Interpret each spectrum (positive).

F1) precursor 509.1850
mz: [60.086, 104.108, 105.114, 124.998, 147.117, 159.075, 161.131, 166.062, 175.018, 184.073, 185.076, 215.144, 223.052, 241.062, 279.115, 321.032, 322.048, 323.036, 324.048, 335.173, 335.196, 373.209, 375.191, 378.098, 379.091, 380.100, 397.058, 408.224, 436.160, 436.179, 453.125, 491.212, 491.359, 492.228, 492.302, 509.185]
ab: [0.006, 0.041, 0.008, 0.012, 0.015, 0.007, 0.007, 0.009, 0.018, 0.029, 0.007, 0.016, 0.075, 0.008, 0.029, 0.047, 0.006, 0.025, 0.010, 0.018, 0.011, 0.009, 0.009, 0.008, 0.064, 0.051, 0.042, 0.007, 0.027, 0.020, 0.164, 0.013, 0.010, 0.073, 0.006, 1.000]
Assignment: Low-mass fragments fit 147.117 C11H15+, 105.114 C3H13N4+, 104.108 C5H14NO+. No formula scored well. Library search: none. Eluted at 130 s.

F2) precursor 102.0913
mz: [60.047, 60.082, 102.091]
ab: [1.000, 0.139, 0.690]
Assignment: Tentative composition C5H12NO+. Eluted at 131 s.

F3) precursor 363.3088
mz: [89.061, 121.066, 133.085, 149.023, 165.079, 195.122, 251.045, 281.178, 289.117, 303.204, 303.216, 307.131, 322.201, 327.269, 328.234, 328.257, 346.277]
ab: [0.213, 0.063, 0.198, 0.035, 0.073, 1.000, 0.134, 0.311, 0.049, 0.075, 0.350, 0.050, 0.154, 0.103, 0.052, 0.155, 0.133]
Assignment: Ion formula C20H43O5+; adduct and structure open. This scan alone may not settle the call. Eluted at 108 s.

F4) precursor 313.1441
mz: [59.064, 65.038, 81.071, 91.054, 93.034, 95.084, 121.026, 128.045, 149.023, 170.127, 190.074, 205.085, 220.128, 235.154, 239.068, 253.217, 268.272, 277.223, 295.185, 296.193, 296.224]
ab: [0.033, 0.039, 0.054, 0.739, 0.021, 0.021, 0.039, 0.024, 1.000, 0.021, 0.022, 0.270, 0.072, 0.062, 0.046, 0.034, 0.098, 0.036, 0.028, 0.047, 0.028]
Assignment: Low-mass fragments fit 91.054 C7H7+, 81.071 C6H9+. No formula scored well. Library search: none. Eluted at 118 s.

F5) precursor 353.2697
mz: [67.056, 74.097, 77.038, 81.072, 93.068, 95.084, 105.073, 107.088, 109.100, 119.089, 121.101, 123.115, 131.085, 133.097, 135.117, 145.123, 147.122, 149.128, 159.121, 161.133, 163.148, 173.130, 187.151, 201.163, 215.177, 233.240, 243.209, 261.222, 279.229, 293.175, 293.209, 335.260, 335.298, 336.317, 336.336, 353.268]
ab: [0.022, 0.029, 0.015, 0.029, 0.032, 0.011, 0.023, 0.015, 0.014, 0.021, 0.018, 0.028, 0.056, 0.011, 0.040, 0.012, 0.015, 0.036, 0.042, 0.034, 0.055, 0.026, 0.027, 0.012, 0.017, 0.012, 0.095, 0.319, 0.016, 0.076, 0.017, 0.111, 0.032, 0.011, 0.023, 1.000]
label: ["C5H7+", null, "C6H5+", null, "C7H9+", null, null, null, "C8H13+", null, "C9H13+", null, "C10H11+", null, "C10H15+", null, null, null, null, "C12H17+", "C12H19+", null, null, null, null, null, "C18H27+", "C18H29O+ loss of C3H8O3", null, null, "C18H29O3+ loss of C3H8O", "C21H35O3+ loss of H2O", null, null, null, "precursor"]
Assignment: Probably MG 18:3, C21H36O4, as [M+H]+. Estimated probability 0.72. Eluted at 108 s.

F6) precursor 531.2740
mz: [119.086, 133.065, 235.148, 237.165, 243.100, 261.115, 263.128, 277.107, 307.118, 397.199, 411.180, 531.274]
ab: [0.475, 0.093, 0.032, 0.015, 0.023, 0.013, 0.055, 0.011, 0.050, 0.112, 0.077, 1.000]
label: ["C9H11+", "C9H9O+", "C18H19+", null, "C15H15O3+", null, "C15H19O4+", null, "C16H19O6+", "C24H29O5+", "C24H27O6+", "precursor"]
Assignment: Tentative composition C33H39O6+. Another ion of the same compound would help confirm this. Estimated probability 0.67. Eluted at 124 s.

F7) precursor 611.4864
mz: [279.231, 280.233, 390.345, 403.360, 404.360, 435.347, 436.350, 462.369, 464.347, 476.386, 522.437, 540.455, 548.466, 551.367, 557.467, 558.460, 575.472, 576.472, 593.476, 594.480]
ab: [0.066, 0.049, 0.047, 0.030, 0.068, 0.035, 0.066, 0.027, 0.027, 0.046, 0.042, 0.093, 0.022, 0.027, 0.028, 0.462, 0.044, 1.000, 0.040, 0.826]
label: ["C18H31O2+", null, null, null, null, null, null, null, null, null, null, null, null, null, null, null, "C36H63O5+ loss of 2 H2O", null, "C36H65O6+ loss of H2O", null]
Assignment: Tentative composition C36H67O7+. Another ion of the same compound would help confirm this. Estimated probability 0.59. Eluted at 112 s.

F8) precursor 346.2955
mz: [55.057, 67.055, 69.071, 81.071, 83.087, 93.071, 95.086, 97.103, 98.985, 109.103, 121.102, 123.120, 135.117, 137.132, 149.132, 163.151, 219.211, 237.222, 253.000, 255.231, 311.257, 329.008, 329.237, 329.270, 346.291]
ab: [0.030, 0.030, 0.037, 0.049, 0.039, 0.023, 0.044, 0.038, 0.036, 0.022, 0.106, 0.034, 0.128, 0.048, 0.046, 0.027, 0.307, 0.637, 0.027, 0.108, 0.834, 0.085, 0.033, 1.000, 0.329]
label: [null, null, null, "C6H9+", null, null, "C7H11+", null, null, null, "C9H13+", null, "C10H15+", "C10H17+", "C11H17+", null, "C16H27+", "C16H29O+", null, "C16H31O2+ loss of C3H9NO2", "C19H35O3+ loss of H2O + NH3", null, null, "C19H37O4+ loss of NH3", "precursor"]
Assignment: C19H40NO4+; most likely C19H36O4 as [M+NH4]+. No structure assigned. Class: Glycerolipids. Estimated probability 0.98. Eluted at 124 s.

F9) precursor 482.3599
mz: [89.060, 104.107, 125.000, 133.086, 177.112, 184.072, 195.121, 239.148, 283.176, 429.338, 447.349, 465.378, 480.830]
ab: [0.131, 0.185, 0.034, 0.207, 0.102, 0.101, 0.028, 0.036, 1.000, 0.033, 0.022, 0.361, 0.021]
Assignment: Tentative composition C24H53NO6P+. Eluted at 119 s.

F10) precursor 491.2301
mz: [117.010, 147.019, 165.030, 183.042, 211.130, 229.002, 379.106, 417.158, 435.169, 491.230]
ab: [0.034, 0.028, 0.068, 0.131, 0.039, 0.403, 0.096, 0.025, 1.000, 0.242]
label: [null, null, "C5H10O4P+", null, null, "C5H11O6P2+", "C15H25O7P2+", null, "C19H33O7P2+ loss of C4H8", "precursor"]
Assignment: Tentative composition C23H41O7P2+. Class: Benzene and substituted derivatives. Estimated probability 0.59. Eluted at 111 s.

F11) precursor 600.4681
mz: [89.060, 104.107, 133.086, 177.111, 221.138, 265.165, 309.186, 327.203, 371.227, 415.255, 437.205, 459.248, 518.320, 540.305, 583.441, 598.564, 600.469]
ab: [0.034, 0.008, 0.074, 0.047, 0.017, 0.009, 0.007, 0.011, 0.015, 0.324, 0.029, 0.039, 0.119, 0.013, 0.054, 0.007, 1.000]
label: ["C4H9O2+", null, "C6H13O3+", "C8H17O4+", "C10H21O5+", null, null, null, "C16H35O9+", "C18H39O10+", null, null, null, null, "C30H63O10+ loss of NH3", null, "precursor"]
Assignment: [M+NH4]+ of C30H62O10; a weak lead is Polidocanol, CCCCCCCCCCCCOCCOCCOCCOCCOCCOCCOCCOCCOCCO or something close to it. Class: Organooxygen compounds. Estimated probability 0.66. Eluted at 97 s.
Possible structures for C30H62O10 [M+NH4]+ (probability): Polidocanol, CCCCCCCCCCCCOCCOCCOCCOCCOCCOCCOCCOCCOCCO: 0.66 | CCCCCCCCCCC(C)OCCOCCOCCOCCOCCOCCOCCOCCOCCO (in silico): 0.03 | something else: 0.31

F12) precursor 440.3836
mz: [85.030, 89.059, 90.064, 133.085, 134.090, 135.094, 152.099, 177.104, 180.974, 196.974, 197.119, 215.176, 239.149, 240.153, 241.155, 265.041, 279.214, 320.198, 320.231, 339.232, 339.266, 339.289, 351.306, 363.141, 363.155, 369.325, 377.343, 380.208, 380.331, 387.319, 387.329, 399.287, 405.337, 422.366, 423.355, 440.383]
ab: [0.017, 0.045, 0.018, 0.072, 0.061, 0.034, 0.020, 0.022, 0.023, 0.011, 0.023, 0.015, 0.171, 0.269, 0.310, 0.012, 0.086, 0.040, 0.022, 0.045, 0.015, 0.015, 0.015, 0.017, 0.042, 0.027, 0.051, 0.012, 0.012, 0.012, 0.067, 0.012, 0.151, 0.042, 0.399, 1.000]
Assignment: Mass differences fit NH3 to 423.355. Low-mass fragments fit 89.059 C4H9O2+. No formula scored well. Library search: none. Eluted at 132 s.

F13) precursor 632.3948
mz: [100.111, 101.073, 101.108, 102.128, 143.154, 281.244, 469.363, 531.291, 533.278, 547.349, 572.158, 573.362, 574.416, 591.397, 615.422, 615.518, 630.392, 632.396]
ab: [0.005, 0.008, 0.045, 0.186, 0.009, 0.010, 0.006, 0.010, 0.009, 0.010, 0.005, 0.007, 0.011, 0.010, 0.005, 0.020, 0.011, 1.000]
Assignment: Low-mass fragments fit 102.128 C6H16N+, 101.108 C5H13N2+. No formula scored well. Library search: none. Eluted at 132 s.

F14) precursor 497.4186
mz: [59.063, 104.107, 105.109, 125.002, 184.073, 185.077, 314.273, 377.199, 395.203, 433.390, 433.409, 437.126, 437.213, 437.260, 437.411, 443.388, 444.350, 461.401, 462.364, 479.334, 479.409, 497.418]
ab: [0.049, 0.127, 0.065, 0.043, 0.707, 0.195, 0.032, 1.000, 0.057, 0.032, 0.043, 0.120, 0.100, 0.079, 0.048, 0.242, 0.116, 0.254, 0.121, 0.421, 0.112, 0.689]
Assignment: Mass differences fit H2O to 479.409, 3 H2O to 443.388. Low-mass fragments fit 104.107 C5H14NO+. No formula scored well. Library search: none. Eluted at 132 s.

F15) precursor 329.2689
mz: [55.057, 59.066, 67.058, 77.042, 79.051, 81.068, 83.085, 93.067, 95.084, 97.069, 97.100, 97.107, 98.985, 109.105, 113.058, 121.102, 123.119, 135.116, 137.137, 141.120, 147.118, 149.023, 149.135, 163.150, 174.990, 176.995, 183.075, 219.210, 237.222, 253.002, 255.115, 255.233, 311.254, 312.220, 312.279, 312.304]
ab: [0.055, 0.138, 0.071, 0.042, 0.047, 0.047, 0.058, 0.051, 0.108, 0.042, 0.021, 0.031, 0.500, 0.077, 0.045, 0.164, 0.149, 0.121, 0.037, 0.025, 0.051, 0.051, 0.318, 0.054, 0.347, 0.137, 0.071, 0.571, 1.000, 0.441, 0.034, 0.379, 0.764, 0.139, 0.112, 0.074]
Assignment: Ion formula C19H37O4+; adduct and structure open. Another ion of the same compound would help confirm this. Eluted at 121 s.

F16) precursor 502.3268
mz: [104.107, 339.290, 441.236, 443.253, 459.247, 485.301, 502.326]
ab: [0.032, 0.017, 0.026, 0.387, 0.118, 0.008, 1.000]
label: ["C5H14NO+", "C21H39O3+", null, "C21H41NaO6P+ loss of C3H9N", null, null, "precursor"]
Assignment: Probably LPC O-16:1, C24H50NO6P, as [M+Na]+. Estimated probability 0.83. Eluted at 116 s.

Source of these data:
Species: Homo sapiens
Sample: time: baseline; material: serum; treatment: subcutaneous leptin; clinical group: fatty liver disease (NAFLD); method: positive mode QTOF
Data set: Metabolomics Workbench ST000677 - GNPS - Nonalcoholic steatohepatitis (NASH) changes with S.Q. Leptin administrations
